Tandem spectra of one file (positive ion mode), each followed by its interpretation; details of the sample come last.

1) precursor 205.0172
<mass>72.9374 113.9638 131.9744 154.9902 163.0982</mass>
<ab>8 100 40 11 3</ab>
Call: Reads as inorganic or metal-containing ion. Estimated probability 0.80. Elutes at 496 s.

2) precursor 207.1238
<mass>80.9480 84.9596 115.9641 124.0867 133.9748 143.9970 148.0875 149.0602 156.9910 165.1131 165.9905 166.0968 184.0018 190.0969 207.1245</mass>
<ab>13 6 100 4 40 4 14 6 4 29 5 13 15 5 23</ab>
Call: Composition C10H15N4O+; not identified further. A better scan would help confirm this. Much of the strong signal is not assigned to this ion. Elutes at 502 s.

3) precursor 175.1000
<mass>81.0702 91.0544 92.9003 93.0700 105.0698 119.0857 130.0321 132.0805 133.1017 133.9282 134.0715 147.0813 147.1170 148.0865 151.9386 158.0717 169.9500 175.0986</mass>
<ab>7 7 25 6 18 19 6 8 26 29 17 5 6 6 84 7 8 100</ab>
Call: Small ions: 158.0717 C9H8N3+, 134.0715 C7H8N3+, 133.1017 C10H13+, 132.0805 C9H10N+, 119.0857 C9H11+, 105.0698 C8H9+, 81.0702 C6H9+. Formula: undetermined. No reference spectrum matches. Elutes at 491 s.

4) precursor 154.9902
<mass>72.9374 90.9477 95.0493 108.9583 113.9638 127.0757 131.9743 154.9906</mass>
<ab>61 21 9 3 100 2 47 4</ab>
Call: Reads as inorganic or metal-containing ion. Estimated probability 0.80. Elutes at 486 s.

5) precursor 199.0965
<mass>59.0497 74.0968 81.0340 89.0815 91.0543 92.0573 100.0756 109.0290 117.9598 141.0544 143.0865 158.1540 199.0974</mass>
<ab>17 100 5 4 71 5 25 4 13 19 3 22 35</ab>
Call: C10H15O4+; most likely C10H14O4 as [M+H]+. No structure assigned. Elutes at 478 s.

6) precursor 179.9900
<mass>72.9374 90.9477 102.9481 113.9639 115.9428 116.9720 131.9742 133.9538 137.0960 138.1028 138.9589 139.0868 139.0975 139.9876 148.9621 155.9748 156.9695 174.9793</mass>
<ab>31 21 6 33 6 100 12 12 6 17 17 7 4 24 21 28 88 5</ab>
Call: Reads as inorganic or metal-containing ion. Estimated probability 0.80. Elutes at 476 s.

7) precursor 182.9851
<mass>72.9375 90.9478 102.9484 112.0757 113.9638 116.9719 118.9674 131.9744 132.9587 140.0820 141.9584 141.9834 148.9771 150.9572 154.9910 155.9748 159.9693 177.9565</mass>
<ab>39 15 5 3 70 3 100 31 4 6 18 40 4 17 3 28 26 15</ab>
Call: Reads as inorganic or metal-containing ion. Estimated probability 0.80. Elutes at 482 s.

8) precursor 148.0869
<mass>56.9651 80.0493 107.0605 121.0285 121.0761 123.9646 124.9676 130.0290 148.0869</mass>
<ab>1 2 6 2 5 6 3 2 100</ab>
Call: Tentative composition C8H10N3+. Elutes at 486 s.

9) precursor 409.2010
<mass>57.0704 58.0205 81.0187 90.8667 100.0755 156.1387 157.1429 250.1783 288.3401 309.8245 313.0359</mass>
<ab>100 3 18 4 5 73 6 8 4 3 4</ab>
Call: Tentatively S-(dibutylcarbamoyldisulfanyl) N,N-dibutylcarbamothioate, CCCCN(CCCC)C(=O)SSSC(=O)N(CCCC)CCCC (C18H36N2O2S3, [M+H]+). Estimated probability 0.64. Elutes at 489 s.
Annotated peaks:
  57.0704 C4H9+
  100.0755 C5H10NO+
  156.1387 C9H18NO+
Chance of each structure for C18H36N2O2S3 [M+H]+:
  S-(dibutylcarbamoyldisulfanyl) N,N-dibutylcarbamothioate, CCCCN(CCCC)C(=O)SSSC(=O)N(CCCC)CCCC (0.64)
  something else (0.36)

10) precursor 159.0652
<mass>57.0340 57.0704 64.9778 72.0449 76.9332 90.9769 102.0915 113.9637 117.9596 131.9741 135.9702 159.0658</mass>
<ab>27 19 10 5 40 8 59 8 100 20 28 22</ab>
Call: Tentative composition C7H11O4+. This spectrum alone may not be enough to confirm it. Elutes at 470 s.

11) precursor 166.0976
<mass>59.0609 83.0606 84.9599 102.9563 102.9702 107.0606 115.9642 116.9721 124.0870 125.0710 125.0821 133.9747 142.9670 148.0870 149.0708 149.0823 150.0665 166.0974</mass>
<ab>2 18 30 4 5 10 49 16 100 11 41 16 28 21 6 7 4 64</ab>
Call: Tentative composition C8H12N3O+. Elutes at 480 s.

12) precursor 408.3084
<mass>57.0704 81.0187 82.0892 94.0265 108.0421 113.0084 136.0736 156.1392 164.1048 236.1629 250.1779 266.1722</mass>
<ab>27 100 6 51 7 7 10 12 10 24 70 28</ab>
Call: Small ions: 57.0704 C4H9+. Formula candidates: C22H43NNaO4+ (90% of fragment height). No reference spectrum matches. Elutes at 492 s.

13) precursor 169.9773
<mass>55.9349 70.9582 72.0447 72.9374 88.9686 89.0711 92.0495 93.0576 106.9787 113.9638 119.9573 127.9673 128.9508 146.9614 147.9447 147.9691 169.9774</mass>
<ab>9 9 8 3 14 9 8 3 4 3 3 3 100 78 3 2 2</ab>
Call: Reads as inorganic or metal-containing ion. Estimated probability 0.80. Elutes at 471 s.

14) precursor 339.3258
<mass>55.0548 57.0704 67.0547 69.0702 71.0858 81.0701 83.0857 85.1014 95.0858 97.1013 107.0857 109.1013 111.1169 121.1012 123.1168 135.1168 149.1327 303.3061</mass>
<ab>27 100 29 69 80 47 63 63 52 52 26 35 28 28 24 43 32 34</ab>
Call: [M+H-H2O]+ of C22H44O3; a weak lead is 8-hydroxydocosanoic acid, CCCCCCCCCCCCCCC(O)CCCCCCC(=O)O or something close to it. Likely class: Fatty Acyls. Estimated probability 0.51. Elutes at 494 s.
Annotated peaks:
  55.0548 C4H7+
  57.0704 C4H9+
  67.0547 C5H7+
  69.0702 C5H9+
  71.0858 C5H11+
  81.0701 C6H9+
  83.0857 C6H11+
  85.1014 C6H13+
  95.0858 C7H11+
  97.1013 C7H13+
  107.0857 C8H11+
  109.1013 C8H13+
  111.1169 C8H15+
  121.1012 C9H13+
  123.1168 C9H15+
  135.1168 C10H15+
  149.1327 C11H17+

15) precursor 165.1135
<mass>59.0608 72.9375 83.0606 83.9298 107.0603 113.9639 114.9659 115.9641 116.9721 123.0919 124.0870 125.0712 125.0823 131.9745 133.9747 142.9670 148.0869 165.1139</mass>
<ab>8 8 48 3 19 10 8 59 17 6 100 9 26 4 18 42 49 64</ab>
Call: Tentative composition C8H13N4+. Estimated probability 0.80. Elutes at 468 s.
Annotated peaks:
  59.0608 C2H7N2+
  83.0606 C4H7N2+ (C4H6N2 lost)
  107.0603 C6H7N2+ (C2H6N2 lost)
  123.0919 C7H11N2+ (CH2N2 lost)
  124.0870 C6H10N3+ (C2H3N lost)
  125.0823 C5H9N4+ (C3H4 lost)
  148.0869 C8H10N3+ (NH3 lost)
  165.1139 precursor

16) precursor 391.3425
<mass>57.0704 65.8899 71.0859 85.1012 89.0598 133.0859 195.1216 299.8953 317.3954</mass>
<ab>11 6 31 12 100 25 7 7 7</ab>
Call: [M+H]+ of C22H46O5; a weak lead is 2-[2-[2-(2-tetradecoxyethoxy)ethoxy]ethoxy]ethanol, CCCCCCCCCCCCCCOCCOCCOCCOCCO or something close to it. Likely class: Organooxygen compounds. Estimated probability 0.64. Elutes at 477 s.
Annotated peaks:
  57.0704 C4H9+
  71.0859 C5H11+
  85.1012 C6H13+
Chance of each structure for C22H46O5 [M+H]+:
  2-[2-[2-(2-tetradecoxyethoxy)ethoxy]ethoxy]ethanol, CCCCCCCCCCCCCCOCCOCCOCCOCCO (0.64)
  something else (0.36)

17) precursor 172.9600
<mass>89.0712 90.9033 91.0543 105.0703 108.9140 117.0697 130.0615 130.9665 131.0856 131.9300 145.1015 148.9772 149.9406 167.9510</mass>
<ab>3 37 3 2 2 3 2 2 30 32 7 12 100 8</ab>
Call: Reads as inorganic or metal-containing ion. A better scan would help confirm this. Estimated probability 0.78. Elutes at 490 s.

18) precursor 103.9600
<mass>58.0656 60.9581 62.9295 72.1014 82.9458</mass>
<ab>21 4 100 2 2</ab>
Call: Reads as inorganic or metal-containing ion. A better scan would help confirm this. Estimated probability 0.78. Elutes at 484 s.

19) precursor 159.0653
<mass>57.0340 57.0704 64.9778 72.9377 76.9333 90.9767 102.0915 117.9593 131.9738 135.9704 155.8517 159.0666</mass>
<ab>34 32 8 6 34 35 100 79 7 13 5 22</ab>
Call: Tentative composition C7H11O4+. This spectrum alone may not be enough to confirm it. Elutes at 500 s.

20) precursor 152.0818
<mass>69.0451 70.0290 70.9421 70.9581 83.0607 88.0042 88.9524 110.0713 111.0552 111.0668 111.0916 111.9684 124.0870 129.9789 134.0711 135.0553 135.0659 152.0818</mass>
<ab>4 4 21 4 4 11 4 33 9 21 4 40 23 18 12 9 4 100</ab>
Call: Tentative composition C7H10N3O+. A better scan would help confirm this. Elutes at 497 s.

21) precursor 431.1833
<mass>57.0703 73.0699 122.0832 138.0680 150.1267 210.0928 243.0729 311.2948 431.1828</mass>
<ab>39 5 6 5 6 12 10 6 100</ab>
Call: Tentatively S-(dibutylcarbamoyldisulfanyl) N,N-dibutylcarbamothioate, CCCCN(CCCC)C(=O)SSSC(=O)N(CCCC)CCCC (C18H36N2O2S3, [M+Na]+). Another ion of the same compound would help confirm this. Estimated probability 0.60. Elutes at 489 s.
Annotated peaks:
  57.0703 C4H9+
  122.0832 C7H10N2+•
  138.0680 C8H10O2+•
  210.0928 C9H17NNaOS+
  431.1828 precursor

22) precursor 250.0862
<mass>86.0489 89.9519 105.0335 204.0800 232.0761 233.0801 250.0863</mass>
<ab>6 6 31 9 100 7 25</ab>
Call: Tentatively 2-Cyano-3,3-diphenylacrylic acid, N#CC(C(=O)O)=C(c1ccccc1)c1ccccc1 (C16H11NO2, [M+H]+). Estimated probability 0.66. Elutes at 473 s.
Annotated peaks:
  105.0335 C7H5O+
  204.0800 C15H10N+ (CH2O2 lost)
  232.0761 C16H10NO+ (H2O lost)
  250.0863 precursor
Chance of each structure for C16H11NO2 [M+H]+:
  2-Cyano-3,3-diphenylacrylic acid, N#CC(C(=O)O)=C(c1ccccc1)c1ccccc1 (0.66)
  something else (0.34)

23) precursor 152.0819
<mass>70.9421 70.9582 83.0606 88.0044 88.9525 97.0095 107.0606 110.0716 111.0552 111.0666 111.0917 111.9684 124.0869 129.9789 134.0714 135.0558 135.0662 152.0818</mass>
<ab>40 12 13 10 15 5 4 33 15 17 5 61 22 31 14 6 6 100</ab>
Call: Tentative composition C7H10N3O+. A better scan would help confirm this. Elutes at 467 s.

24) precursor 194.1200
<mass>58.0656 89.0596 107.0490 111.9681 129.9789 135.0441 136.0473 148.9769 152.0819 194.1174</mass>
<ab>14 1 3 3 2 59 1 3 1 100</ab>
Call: C11H16NO2+; most likely C11H15NO2 as [M+H]+. No structure assigned. Estimated probability 0.87. Elutes at 496 s.
Annotated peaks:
  58.0656 C3H8N+
  107.0490 C7H7O+ (C4H9NO lost)
  135.0441 C8H7O2+ (C3H9N lost)
  194.1174 precursor
Chance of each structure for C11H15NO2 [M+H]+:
  Butyl 4-aminobenzoate, CCCCOC(=O)c1ccc(N)cc1 (0.36)
  pentyl pyridine-4-carboxylate, CCCCCOC(=O)c1ccncc1 (0.04)
  something else (0.60)

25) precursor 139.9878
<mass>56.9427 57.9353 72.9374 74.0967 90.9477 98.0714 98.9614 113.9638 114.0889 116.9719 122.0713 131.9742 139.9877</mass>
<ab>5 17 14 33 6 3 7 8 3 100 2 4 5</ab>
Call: Reads as inorganic or metal-containing ion. A better scan would help confirm this. Estimated probability 0.78. Elutes at 485 s.

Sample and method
Species: Homo sapiens
MS platform: Q Exactive
Material: saliva
Extract: 80% methanol
Time: 16:00 h
Title: SEED - Saliva Dataset
